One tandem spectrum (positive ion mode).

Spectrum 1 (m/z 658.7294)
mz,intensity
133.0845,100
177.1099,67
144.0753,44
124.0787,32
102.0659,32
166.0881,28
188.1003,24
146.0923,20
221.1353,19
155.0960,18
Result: Fragments with one fitting formula: 144.0753 C5H10N3O2+. Formula: undetermined. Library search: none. It comes off at 5.7 min.

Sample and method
Sample origin: Homo sapiens
Acquired on: maXis
Run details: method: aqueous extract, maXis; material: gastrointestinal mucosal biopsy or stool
Study: Human dataset
Keywords: Human, Gastrointestinal tract
MassIVE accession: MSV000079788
